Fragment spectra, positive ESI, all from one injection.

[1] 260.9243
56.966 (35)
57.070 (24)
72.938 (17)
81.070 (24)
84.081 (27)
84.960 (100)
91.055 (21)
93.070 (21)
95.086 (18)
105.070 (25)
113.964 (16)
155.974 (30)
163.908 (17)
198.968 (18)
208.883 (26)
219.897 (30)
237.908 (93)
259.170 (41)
Reads as inorganic or metal-containing ion. A better scan would help confirm this. tR 382 s.

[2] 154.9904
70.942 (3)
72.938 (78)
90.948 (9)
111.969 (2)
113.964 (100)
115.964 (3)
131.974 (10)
Reads as inorganic or metal-containing ion. tR 388 s.

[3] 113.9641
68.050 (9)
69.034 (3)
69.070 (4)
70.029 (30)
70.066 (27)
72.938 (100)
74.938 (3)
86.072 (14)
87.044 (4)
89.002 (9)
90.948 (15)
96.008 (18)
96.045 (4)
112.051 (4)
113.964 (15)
Not annotated. tR 390 s.

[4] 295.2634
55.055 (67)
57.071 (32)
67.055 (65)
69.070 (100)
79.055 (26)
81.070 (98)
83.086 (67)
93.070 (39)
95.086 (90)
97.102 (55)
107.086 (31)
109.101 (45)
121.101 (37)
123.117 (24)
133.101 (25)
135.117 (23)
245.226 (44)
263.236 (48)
Tentatively the lipid FA 18:1;O methyl ester (C19H36O3, [M+H-H2O]+). tR 390 s.
Assigned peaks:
55.055: C4H7+
57.071: C4H9+
67.055: C5H7+
69.070: C5H9+
79.055: C6H7+
81.070: C6H9+
83.086: C6H11+
93.070: C7H9+
95.086: C7H11+
97.102: C7H13+ (loss of C12H22O2)
107.086: C8H11+ (loss of C11H24O2)
109.101: C8H13+ (loss of C11H22O2)
121.101: C9H13+ (loss of C10H22O2)
123.117: C9H15+ (loss of C10H20O2)
133.101: C10H13+ (loss of C9H22O2)
135.117: C10H15+ (loss of C9H20O2)
245.226: C18H29+ (loss of CH6O2)
263.236: C18H31O+ (loss of CH4O)

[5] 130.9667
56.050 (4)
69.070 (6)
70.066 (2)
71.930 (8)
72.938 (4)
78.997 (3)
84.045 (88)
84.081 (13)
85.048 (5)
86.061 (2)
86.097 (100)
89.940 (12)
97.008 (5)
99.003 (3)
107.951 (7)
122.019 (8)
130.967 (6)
Probably not a sample metabolite as such: iron adduct ion, FeC2H5NO2+. A better scan would help confirm this. tR 398 s.

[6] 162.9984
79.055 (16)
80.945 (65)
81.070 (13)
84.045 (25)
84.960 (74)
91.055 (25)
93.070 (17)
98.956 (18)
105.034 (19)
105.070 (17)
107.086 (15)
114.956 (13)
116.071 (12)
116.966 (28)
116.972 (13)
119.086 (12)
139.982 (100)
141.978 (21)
Reads as inorganic or metal-containing ion. tR 403 s.

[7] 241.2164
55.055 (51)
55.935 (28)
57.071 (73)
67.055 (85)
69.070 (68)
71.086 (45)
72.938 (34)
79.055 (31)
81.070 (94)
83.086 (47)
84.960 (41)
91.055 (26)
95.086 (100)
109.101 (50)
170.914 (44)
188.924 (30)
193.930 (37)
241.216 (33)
Tentatively the lipid FA 15:1 (C15H28O2, [M+H]+). tR 404 s.
Assigned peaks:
55.055: C4H7+ (loss of C11H22O2)
57.071: C4H9+ (loss of C11H20O2)
67.055: C5H7+ (loss of C10H22O2)
69.070: C5H9+ (loss of C10H20O2)
71.086: C5H11+ (loss of C10H18O2)
79.055: C6H7+ (loss of C9H22O2)
81.070: C6H9+ (loss of C9H20O2)
83.086: C6H11+ (loss of C9H18O2)
91.055: C7H7+ (loss of C8H22O2)
95.086: C7H11+ (loss of C8H18O2)
109.101: C8H13+ (loss of C7H16O2)
241.216: C15H29O2+ (precursor)

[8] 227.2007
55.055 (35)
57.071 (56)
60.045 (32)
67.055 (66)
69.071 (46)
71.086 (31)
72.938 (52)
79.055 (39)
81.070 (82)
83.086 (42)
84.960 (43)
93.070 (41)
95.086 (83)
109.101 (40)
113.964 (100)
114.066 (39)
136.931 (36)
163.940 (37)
Small ions: 109.101 C8H13+, 95.086 C7H11+, 83.086 C6H11+, 81.070 C6H9+, 71.086 C5H11+, 69.071 C5H9+, 67.055 C5H7+, 57.071 C4H9+, 55.055 C4H7+. tR 404 s.

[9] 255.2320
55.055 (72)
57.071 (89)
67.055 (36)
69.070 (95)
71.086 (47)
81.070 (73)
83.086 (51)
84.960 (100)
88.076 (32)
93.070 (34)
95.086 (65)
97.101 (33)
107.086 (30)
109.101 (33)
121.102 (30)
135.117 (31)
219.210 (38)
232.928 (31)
Composition C16H31O2+; not identified further. tR 407 s.
Assigned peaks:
55.055: C4H7+
57.071: C4H9+ (loss of C12H22O2)
67.055: C5H7+ (loss of C11H24O2)
69.070: C5H9+ (loss of C11H22O2)
71.086: C5H11+ (loss of C11H20O2)
81.070: C6H9+ (loss of C10H22O2)
83.086: C6H11+ (loss of C10H20O2)
93.070: C7H9+ (loss of C9H22O2)
95.086: C7H11+ (loss of C9H20O2)
97.101: C7H13+ (loss of C9H18O2)
107.086: C8H11+ (loss of C8H20O2)
109.101: C8H13+ (loss of C8H18O2)
121.102: C9H13+ (loss of C7H18O2)
135.117: C10H15+ (loss of C6H16O2)
219.210: C16H27+ (loss of 2 H2O)

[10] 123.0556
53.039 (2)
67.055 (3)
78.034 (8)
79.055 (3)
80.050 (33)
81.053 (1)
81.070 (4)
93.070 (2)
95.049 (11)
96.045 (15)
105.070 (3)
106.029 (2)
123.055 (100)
Tentatively Nicotinamide, NC(=O)c1cccnc1 (C6H6N2O, [M+H]+). Likely class: Pyridines and derivatives. tR 407 s.
Assigned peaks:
53.039: C4H5+ (loss of C2H2N2O)
67.055: C5H7+ (loss of CN2O)
78.034: C5H4N+ (loss of CH3NO)
80.050: C5H6N+ (loss of HNCO)
96.045: C5H6NO+ (loss of HCN)
106.029: C6H4NO+ (loss of NH3)
123.055: C6H7N2O+ (precursor)
Ranked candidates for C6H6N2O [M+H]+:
Nicotinamide, NC(=O)c1cccnc1, p=0.59
not listed, p=0.41

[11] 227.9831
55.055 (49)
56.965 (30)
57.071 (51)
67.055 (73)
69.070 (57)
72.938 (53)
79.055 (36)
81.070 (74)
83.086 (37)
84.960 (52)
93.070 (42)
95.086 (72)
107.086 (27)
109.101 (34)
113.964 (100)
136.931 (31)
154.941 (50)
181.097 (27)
Probably not a sample metabolite as such: iron adduct ion, FeC6H8N2O4+. A better scan would help confirm this. tR 408 s.

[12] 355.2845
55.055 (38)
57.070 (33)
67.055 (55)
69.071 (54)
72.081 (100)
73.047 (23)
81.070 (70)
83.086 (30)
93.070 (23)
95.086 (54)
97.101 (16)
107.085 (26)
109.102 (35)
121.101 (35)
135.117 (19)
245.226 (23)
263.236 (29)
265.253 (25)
Composition C21H39O4+; not identified further. Likely class: Fatty Acyls. tR 408 s.
Assigned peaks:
55.055: C4H7+
57.070: C4H9+
67.055: C5H7+
69.071: C5H9+
81.070: C6H9+
83.086: C6H11+
93.070: C7H9+
95.086: C7H11+
97.101: C7H13+
107.085: C8H11+
109.102: C8H13+
121.101: C9H13+
135.117: C10H15+
245.226: C18H29+ (loss of C3H10O4)
263.236: C18H31O+ (loss of C3H8O3)
265.253: C18H33O+ (loss of C3H6O3)

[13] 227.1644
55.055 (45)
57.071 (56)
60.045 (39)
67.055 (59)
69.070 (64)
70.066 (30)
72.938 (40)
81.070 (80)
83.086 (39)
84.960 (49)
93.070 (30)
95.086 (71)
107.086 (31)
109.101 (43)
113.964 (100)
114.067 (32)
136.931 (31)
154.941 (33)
Small ions: 109.101 C8H13+, 107.086 C8H11+, 95.086 C7H11+, 93.070 C7H9+, 83.086 C6H11+, 81.070 C6H9+, 69.070 C5H9+, 67.055 C5H7+, 57.071 C4H9+, 55.055 C4H7+. tR 408 s.

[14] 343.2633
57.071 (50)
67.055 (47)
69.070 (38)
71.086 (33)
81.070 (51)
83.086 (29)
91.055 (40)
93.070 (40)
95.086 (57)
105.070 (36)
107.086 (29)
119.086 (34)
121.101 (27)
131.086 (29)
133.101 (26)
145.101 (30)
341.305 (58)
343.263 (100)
Composition C23H35O2+; not identified further. tR 410 s.
Assigned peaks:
57.071: C4H9+
67.055: C5H7+
69.070: C5H9+
71.086: C5H11+
81.070: C6H9+
83.086: C6H11+
91.055: C7H7+
93.070: C7H9+
95.086: C7H11+
105.070: C8H9+
107.086: C8H11+
119.086: C9H11+
121.101: C9H13+
131.086: C10H11+
133.101: C10H13+
145.101: C11H13+ (loss of C12H22O2)
343.263: C23H35O2+ (precursor)

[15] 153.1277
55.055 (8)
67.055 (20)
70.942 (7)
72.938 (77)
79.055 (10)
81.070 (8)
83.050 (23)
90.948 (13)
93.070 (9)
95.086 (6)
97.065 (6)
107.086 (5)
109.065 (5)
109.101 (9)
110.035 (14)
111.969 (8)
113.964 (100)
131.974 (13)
Likely formula C10H16O ([M+H]+, ion C10H17O+). Much of the strong signal is not assigned to this ion. tR 421 s.

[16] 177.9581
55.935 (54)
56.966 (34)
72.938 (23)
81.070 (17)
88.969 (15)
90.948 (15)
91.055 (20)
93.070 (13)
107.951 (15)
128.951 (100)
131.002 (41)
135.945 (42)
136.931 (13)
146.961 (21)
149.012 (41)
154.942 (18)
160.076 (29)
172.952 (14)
Not annotated. tR 423 s.

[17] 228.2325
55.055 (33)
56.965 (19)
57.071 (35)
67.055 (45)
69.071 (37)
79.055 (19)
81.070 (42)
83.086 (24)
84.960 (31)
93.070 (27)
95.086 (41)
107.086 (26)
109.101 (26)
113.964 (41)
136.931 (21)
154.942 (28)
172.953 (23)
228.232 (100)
Best ion formula, uncertain: C14H30NO+. tR 443 s.
Assigned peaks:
55.055: C4H7+ (loss of C10H23NO)
57.071: C4H9+ (loss of C10H21NO)
67.055: C5H7+ (loss of C9H23NO)
69.071: C5H9+ (loss of C9H21NO)
79.055: C6H7+ (loss of C8H23NO)
81.070: C6H9+ (loss of C8H21NO)
83.086: C6H11+ (loss of C8H19NO)
93.070: C7H9+ (loss of C7H21NO)
95.086: C7H11+ (loss of C7H19NO)
107.086: C8H11+ (loss of C6H19NO)
109.101: C8H13+ (loss of C6H17NO)
228.232: C14H30NO+ (precursor)

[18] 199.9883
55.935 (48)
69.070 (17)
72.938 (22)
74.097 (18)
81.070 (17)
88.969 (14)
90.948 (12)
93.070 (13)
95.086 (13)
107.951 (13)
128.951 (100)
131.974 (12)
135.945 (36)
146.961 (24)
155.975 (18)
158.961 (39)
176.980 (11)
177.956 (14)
Reads as inorganic or metal-containing ion. tR 450 s.

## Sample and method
Organism: Mus musculus
MS platform: Q Exactive Plus
Study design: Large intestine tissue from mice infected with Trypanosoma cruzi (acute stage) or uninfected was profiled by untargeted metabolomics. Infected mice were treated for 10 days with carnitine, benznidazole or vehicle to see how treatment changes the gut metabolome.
Material: large intestine tissue
Time: 10 days of treatment
Treatment: benznidazole
Health: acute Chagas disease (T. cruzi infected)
Intestine segment position: B
Title: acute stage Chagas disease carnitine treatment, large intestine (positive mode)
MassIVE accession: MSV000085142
